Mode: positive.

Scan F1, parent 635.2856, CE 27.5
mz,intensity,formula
103.0548,52,C8H7+
105.0704,7,C8H9+
119.0858,7,C9H11+
131.0494,100,C9H7O+
131.0858,5,C10H11+
133.1014,9,C10H13+
157.1014,8,C12H13+
171.1171,10,C13H15+
183.1172,8,C14H15+
185.1325,7,C14H17+
213.1276,9,C15H17O+
391.1906,6,C25H27O4+
451.2123,7,C27H31O6+
469.2218,7,C27H33O7+
Annotation: Ion C36H43O10+, likely [M+H]+ of C36H42O10; structure open. Confidence 0.87.
Candidates for C36H42O10 [M+H]+, with the chance of each: COC(=O)CC1C2(C)C3=C(C)C(C4=CC(=O)OC4O)CC3OC2C2OCC3(C)C(O)CC(OC(=O)C=Cc4ccccc4)C1(C)C23: 31%; something else: 69%

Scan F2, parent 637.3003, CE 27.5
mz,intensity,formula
55.0551,66,C4H7+
83.0499,100,C5H7O+
117.0703,19,C9H9+
119.0859,17,C9H11+
131.0494,30,C9H7O+
145.0649,23,C10H9O+
157.1014,19,C12H13+
171.1168,30,C13H15+
173.0599,23,C11H9O2+
183.1171,27,C14H15+
185.1329,21,C14H17+
213.1273,22,C15H17O+
417.2063,26,C27H29O4+
637.3010,34,C36H45O10+ precursor
Annotation: Ion C36H45O10+, likely [M+H]+ of C36H44O10; structure open. Confidence 0.83.

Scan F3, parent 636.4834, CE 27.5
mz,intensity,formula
55.0551,19,C4H7+
67.0551,49,C5H7+
69.0707,36,C5H9+
79.0549,24,C6H7+
81.0706,53,C6H9+
83.0863,19,C6H11+
91.0549,35,C7H7+
93.0705,22,C7H9+
95.0861,51,C7H11+
105.0704,19,C8H9+
109.1016,21,C8H13+
327.2531,85,C19H35O4+
349.2376,28,C21H33O4+
601.4467,100,C37H61O6+
Annotation: Best ion formula, uncertain: C37H66NO7+. Confidence 0.88.

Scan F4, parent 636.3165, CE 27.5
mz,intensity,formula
91.0550,15,C7H7+
103.0548,46,C8H7+
105.0340,38,C7H5O+
105.0705,24,C8H9+
119.0860,18,C9H11+
131.0494,100,C9H7O+
133.1013,17,C10H13+
157.1015,21,C12H13+
171.1172,26,C13H15+
183.1171,28,C14H15+
185.1329,19,C14H17+
213.1275,36,C15H17O+
273.1495,17,C17H21O3+
636.3233,18,C36H46NO9+ precursor
Annotation: Best ion formula, uncertain: C36H46NO9+. Class: Prenol lipids. Confidence 0.61.

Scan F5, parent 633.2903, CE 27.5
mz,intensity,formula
91.0548,47,C7H7+
93.0704,41,C7H9+
105.0703,62,C8H9+
119.0858,91,C9H11+
131.0493,57,C9H7O+
149.0963,45,C10H13O+
157.1013,84,C12H13+
159.1169,44,C12H15+
171.1168,58,C13H15+
183.1170,100,C14H15+
361.1795,72,
389.1740,50,
407.1851,44,C25H27O5+
421.2023,45,C26H29O5+
Annotation: Best ion formula, uncertain: C33H45O12+. Confidence 0.88.

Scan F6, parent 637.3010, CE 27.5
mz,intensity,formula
55.0551,64,C4H7+
83.0499,100,C5H7O+
117.0703,19,C9H9+
119.0859,17,C9H11+
131.0493,22,C9H7O+
145.0648,22,C10H9O+
157.1015,19,C12H13+
171.1170,30,C13H15+
173.0600,18,C11H9O2+
183.1170,33,C14H15+
185.1327,23,C14H17+
213.1273,22,C15H17O+
417.2071,24,C27H29O4+
637.3000,37,C36H45O10+ precursor
Annotation: Ion C36H45O10+, likely [M+H]+ of C36H44O10; structure open. Confidence 0.83.

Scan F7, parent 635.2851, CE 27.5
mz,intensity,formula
103.0548,63,C8H7+
105.0704,20,C8H9+
119.0859,20,C9H11+
131.0494,100,C9H7O+
133.1014,17,C10H13+
157.1014,23,C12H13+
171.1169,32,C13H15+
183.1170,25,C14H15+
185.1326,24,C14H17+
213.1275,26,C15H17O+
273.1474,15,
419.1852,17,C26H27O5+
433.2013,15,C27H29O5+
451.2119,18,C27H31O6+
Annotation: Ion C36H43O10+, likely [M+H]+ of C36H42O10; structure open. Confidence 0.87.
Candidates for C36H42O10 [M+H]+, with the chance of each: COC(=O)CC1C2(C)C3=C(C)C(C4=CC(=O)OC4O)CC3OC2C2OCC3(C)C(O)CC(OC(=O)C=Cc4ccccc4)C1(C)C23: 31%; something else: 69%

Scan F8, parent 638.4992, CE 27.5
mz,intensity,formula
55.0551,31,C4H7+
67.0551,83,C5H7+
69.0707,50,C5H9+
79.0550,42,C6H7+
81.0706,88,C6H9+
83.0862,32,C6H11+
91.0548,39,C7H7+
93.0705,46,C7H9+
95.0861,88,C7H11+
105.0703,29,C8H9+
109.1016,32,C8H13+
327.2531,100,C19H35O4+
585.4513,38,C37H61O5+
603.4622,52,C37H63O6+
Annotation: Best ion formula, uncertain: C37H68NO7+. Confidence 0.70.

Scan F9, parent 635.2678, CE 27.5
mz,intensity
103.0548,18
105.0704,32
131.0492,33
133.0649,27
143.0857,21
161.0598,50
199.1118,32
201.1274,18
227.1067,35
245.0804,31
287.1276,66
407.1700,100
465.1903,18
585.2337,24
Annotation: Fragments with one fitting formula: 143.0857 C11H11+, 105.0704 C8H9+, 103.0548 C8H7+. No confident formula. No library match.

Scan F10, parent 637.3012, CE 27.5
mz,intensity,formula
55.0551,62,C4H7+
83.0499,100,C5H7O+
119.0858,15,C9H11+
147.0805,50,C10H11O+
157.1014,36,C12H13+
159.0805,21,C11H11O+
159.1170,14,C12H15+
171.1169,31,C13H15+
175.0757,23,C11H11O2+
183.1171,17,C14H15+
231.1380,14,C15H19O2+
405.2063,25,C26H29O4+
433.2012,18,C27H29O5+
619.2908,22,C36H43O9+
Annotation: Best ion formula, uncertain: C36H45O10+. Confidence 0.84.

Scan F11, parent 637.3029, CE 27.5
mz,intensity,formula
55.0551,65,C4H7+
83.0499,100,C5H7O+
117.0703,20,C9H9+
119.0861,17,C9H11+
145.0649,21,C10H9O+
157.1016,20,C12H13+
171.1170,29,C13H15+
173.0598,22,C11H9O2+
183.1171,49,C14H15+
185.1328,22,C14H17+
213.1276,27,C15H17O+
273.1484,18,C17H21O3+
417.2067,24,C27H29O4+
637.3015,44,C36H45O10+ precursor
Annotation: Ion C36H45O10+, likely [M+H]+ of C36H44O10; structure open. Confidence 0.83.

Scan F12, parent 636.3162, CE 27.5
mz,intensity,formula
91.0549,18,C7H7+
103.0547,53,C8H7+
119.0859,21,C9H11+
131.0493,100,C9H7O+
147.0804,40,C10H11O+
149.0961,26,C10H13O+
157.1013,22,C12H13+
159.0806,45,C11H11O+
159.1169,22,C12H15+
161.0961,25,C11H13O+
407.2212,34,
425.2325,19,C26H33O5+
435.2166,42,C27H31O5+
453.2285,19,C27H33O6+
Annotation: Best ion formula, uncertain: C36H46NO9+. Confidence 0.58.

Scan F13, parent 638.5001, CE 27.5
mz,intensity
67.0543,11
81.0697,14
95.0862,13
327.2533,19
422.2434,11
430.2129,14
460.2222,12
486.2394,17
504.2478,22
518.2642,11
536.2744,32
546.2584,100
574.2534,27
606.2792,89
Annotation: Fragments with one fitting formula: 95.0862 C7H11+, 81.0697 C6H9+, 67.0543 C5H7+. No confident formula. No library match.

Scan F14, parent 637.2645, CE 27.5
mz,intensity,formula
55.0552,24,C4H7+
83.0499,34,C5H7O+
105.0340,100,C7H5O+
105.0704,29,C8H9+
119.0859,24,C9H11+
157.1015,26,C12H13+
171.1172,38,C13H15+
183.1171,26,C14H15+
185.1331,23,C14H17+
199.1122,22,C14H15O+
373.1800,27,C25H25O3+
401.1749,31,C26H25O4+
419.1859,63,C26H27O5+
437.1963,46,C26H29O6+
Annotation: Ion C35H41O11+, likely [M+H]+ of C35H40O11; structure open. Class: Prenol lipids. Confidence 0.71.

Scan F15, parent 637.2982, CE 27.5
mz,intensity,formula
55.0551,2,C4H7+
83.0498,3,C5H7O+
91.0550,2,C7H7+
105.0705,3,C8H9+
131.0493,5,C9H7O+
133.1013,2,C10H13+
145.1013,2,C11H13+
213.1271,5,C15H17O+
273.1479,2,
359.1485,3,C18H24NaO6+
477.2237,5,
537.2454,5,
605.2713,3,
637.2982,100,C34H46NaO10+ precursor
Annotation: Best ion formula, uncertain: C34H46NaO10+. Confidence 0.60.
Candidates for C34H46O10 [M+Na]+, with the chance of each: CC=C(C)C(=O)OC1C(C)=CC23OC2(CC(C)C3OC(=O)C(C)=CC)C(=O)C(C)C(OC(C)=O)C2C(C1OC(C)=O)C2(C)C: 14%; CC=C(C)C(=O)OC1C(C)C(=O)C23CC(C)C(OC(C)=O)C2(C=C(C)C(OC(C)=O)C(OC(=O)C(C)=CC)C2C1C2(C)C)O3: 9%; CC=C(C)C(=O)OC1C(C)=CC23OC2(CC(C)C3OC(C)=O)C(=O)C(C)C(OC(C)=O)C2C(C1OC(=O)C(C)=CC)C2(C)C: 4%; something else: 73%

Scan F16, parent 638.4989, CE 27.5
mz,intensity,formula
55.0551,50,C4H7+
67.0551,50,C5H7+
69.0707,61,C5H9+
79.0549,38,C6H7+
81.0706,60,C6H9+
83.0862,44,C6H11+
91.0548,35,C7H7+
93.0705,47,C7H9+
95.0861,31,C7H11+
97.1018,31,C7H13+
107.0860,27,C8H11+
311.2580,75,C19H35O3+
491.3732,30,C30H51O5+
505.3892,100,C31H53O5+
Annotation: Best ion formula, uncertain: C37H68NO7+.

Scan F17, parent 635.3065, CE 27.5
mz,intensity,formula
55.0551,51,C4H7+
83.0499,79,C5H7O+
95.0862,47,C7H11+
103.0547,54,C8H7+
119.0858,53,C9H11+
131.0493,95,C9H7O+
157.1015,56,C12H13+
171.1169,100,C13H15+
183.1171,58,C14H15+
185.1327,68,C14H17+
213.1276,58,C15H17O+
321.1852,63,C22H25O2+
339.1961,81,C22H27O3+
357.2072,51,C22H29O4+
Annotation: Best ion formula, uncertain: C33H47O12+. Confidence 0.65.

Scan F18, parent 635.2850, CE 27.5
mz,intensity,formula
91.0550,14,C7H7+
103.0547,57,C8H7+
105.0704,17,C8H9+
119.0858,15,C9H11+
131.0494,100,C9H7O+
133.1014,25,C10H13+
149.0962,14,C10H13O+
157.1012,17,C12H13+
171.1169,23,C13H15+
183.1173,14,C14H15+
185.1328,14,C14H17+
213.1276,18,C15H17O+
391.1902,14,C25H27O4+
451.2122,14,C27H31O6+
Annotation: Ion C36H43O10+, likely [M+H]+ of C36H42O10; structure open. Confidence 0.87.
Candidates for C36H42O10 [M+H]+, with the chance of each: COC(=O)CC1C2(C)C3=C(C)C(C4=CC(=O)OC4O)CC3OC2C2OCC3(C)C(O)CC(OC(=O)C=Cc4ccccc4)C1(C)C23: 31%; something else: 69%

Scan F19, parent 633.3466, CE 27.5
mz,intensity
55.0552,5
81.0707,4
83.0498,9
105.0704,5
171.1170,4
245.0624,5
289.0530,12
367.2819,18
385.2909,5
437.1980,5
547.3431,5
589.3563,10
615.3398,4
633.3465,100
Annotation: Fragments with one fitting formula: 171.1170 C13H15+, 105.0704 C8H9+, 83.0498 C5H7O+. No confident formula. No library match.

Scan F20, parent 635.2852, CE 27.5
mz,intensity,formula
91.0549,9,C7H7+
103.0547,59,C8H7+
105.0703,14,C8H9+
119.0858,14,C9H11+
131.0494,100,C9H7O+
131.0859,10,C10H11+
133.1014,13,C10H13+
143.0855,9,C11H11+
157.1011,9,C12H13+
171.1171,17,C13H15+
183.1170,12,C14H15+
185.1327,12,C14H17+
213.1277,18,C15H17O+
451.2115,11,C27H31O6+
Annotation: Ion C36H43O10+, likely [M+H]+ of C36H42O10; structure open. Confidence 0.86.
Candidates for C36H42O10 [M+H]+, with the chance of each: COC(=O)CC1C2(C)C3=C(C)C(C4=CC(=O)OC4O)CC3OC2C2OCC3(C)C(O)CC(OC(=O)C=Cc4ccccc4)C1(C)C23: 31%; something else: 69%

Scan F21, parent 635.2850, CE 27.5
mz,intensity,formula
103.0547,45,C8H7+
105.0703,17,C8H9+
119.0859,15,C9H11+
131.0494,100,C9H7O+
133.1014,12,C10H13+
157.1013,14,C12H13+
171.1169,24,C13H15+
183.1170,15,C14H15+
185.1324,14,C14H17+
213.1273,17,C15H17O+
419.1858,13,C26H27O5+
433.2020,15,C27H29O5+
451.2115,23,C27H31O6+
469.2227,14,C27H33O7+
Annotation: Ion C36H43O10+, likely [M+H]+ of C36H42O10; structure open. Confidence 0.87.
Candidates for C36H42O10 [M+H]+, with the chance of each: COC(=O)CC1C2(C)C3=C(C)C(C4=CC(=O)OC4O)CC3OC2C2OCC3(C)C(O)CC(OC(=O)C=Cc4ccccc4)C1(C)C23: 31%; something else: 69%

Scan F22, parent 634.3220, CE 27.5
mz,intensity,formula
55.0551,74,C4H7+
83.0499,100,C5H7O+
105.0703,35,C8H9+
133.1013,32,C10H13+
157.1017,30,C12H13+
171.1170,49,C13H15+
183.1171,37,C14H15+
185.1325,37,C14H17+
213.1279,34,C15H17O+
403.1905,58,
421.2015,69,
481.2224,33,
499.2341,32,C28H35O8+
581.2751,52,C33H41O9+
Annotation: Best ion formula, uncertain: C33H48NO11+. Confidence 0.60.

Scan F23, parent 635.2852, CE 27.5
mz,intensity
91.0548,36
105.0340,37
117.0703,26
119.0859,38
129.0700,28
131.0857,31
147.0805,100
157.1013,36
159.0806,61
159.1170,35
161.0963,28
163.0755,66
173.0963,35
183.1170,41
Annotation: Ranked ion formulas (unconfirmed): C36H43O10+ (96% of fragment height). Top candidate: [M+H]+ of C36H42O10. Under C36H43O10+: fragment formulas: 183.1170 C14H15+, 173.0963 C12H13O+, 163.0755 C10H11O2+, 161.0963 C11H13O+, 159.1170 C12H15+, 159.0806 C11H11O+, 157.1013 C12H13+, 147.0805 C10H11O+, 131.0857 C10H11+, 129.0700 C10H9+, 119.0859 C9H11+, 117.0703 C9H9+, 105.0340 C7H5O+, 91.0548 C7H7+. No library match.

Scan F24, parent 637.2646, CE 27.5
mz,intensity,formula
105.0340,100,C7H5O+
105.0704,26,C8H9+
119.0860,23,C9H11+
133.1013,18,C10H13+
157.1016,17,C12H13+
161.0599,17,C10H9O2+
171.1171,31,C13H15+
183.1172,21,C14H15+
185.1327,20,C14H17+
213.1278,22,C15H17O+
373.1806,19,C25H25O3+
401.1760,23,C26H25O4+
419.1853,44,C26H27O5+
437.1958,34,C26H29O6+
Annotation: Ion C35H41O11+, likely [M+H]+ of C35H40O11; structure open. Class: Prenol lipids. Confidence 0.71.

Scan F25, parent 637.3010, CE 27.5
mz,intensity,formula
55.0551,67,C4H7+
83.0498,100,C5H7O+
115.0546,13,C9H7+
117.0703,18,C9H9+
145.0650,24,C10H9O+
157.1014,18,C12H13+
171.1169,28,C13H15+
173.0600,25,C11H9O2+
183.1169,31,C14H15+
185.1324,20,C14H17+
213.1275,22,C15H17O+
245.1540,15,C16H21O2+
417.2067,24,C27H29O4+
637.3005,38,C36H45O10+ precursor
Annotation: Ion C36H45O10+, likely [M+H]+ of C36H44O10; structure open. Confidence 0.82.

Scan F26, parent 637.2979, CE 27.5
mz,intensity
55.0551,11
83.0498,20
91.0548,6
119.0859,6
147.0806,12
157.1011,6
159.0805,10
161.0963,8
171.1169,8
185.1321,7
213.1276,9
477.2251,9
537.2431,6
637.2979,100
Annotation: Fragments with one fitting formula: 171.1169 C13H15+, 159.0805 C11H11O+, 119.0859 C9H11+, 91.0548 C7H7+, 83.0498 C5H7O+. Commonly read as 91.0548 (benzyl or tropylium), though other structures fit. No confident formula. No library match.

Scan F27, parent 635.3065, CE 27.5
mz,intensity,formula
55.0551,51,C4H7+
83.0499,79,C5H7O+
95.0862,47,C7H11+
103.0547,54,C8H7+
119.0858,53,C9H11+
131.0493,95,C9H7O+
157.1015,56,C12H13+
171.1169,100,C13H15+
183.1171,58,C14H15+
185.1327,68,C14H17+
213.1276,58,C15H17O+
321.1852,63,C22H25O2+
339.1961,81,C22H27O3+
357.2072,51,C22H29O4+
Annotation: Best ion formula, uncertain: C33H47O12+. Confidence 0.65.

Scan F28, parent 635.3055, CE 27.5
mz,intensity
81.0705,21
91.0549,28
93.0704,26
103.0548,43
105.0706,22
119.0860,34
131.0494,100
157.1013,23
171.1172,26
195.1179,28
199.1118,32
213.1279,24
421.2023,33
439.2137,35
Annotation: Fragments with one fitting formula: 171.1172 C13H15+, 157.1013 C12H13+, 119.0860 C9H11+, 105.0706 C8H9+, 103.0548 C8H7+, 93.0704 C7H9+, 91.0549 C7H7+, 81.0705 C6H9+. Commonly read as 91.0549 (benzyl or tropylium), though other structures fit. No confident formula. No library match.

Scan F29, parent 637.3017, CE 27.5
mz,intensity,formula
223.1230,2,C15H15N2+
237.1380,2,
433.2000,3,C25H27N3O4+•
447.2282,2,C27H31N2O4+
461.1903,3,C35H25O+
475.2097,5,
476.2211,11,
545.2545,2,C34H33N4O3+
547.2280,3,C37H29N3O2+•
562.2581,12,C34H34N4O4+•
563.2650,5,C34H35N4O4+
577.2808,5,C35H37N4O4+
622.2783,2,C36H38N4O6+•
637.3022,100,C37H41N4O6+ precursor
Annotation: Ion C37H41N4O6+, likely [M+H]+ of C37H40N4O6; structure open. Class: Tetrapyrroles and derivatives. Confidence 0.88.

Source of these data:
Organism listed for the study: Melia azedarach
Instrument: Q Exactive
Dataset: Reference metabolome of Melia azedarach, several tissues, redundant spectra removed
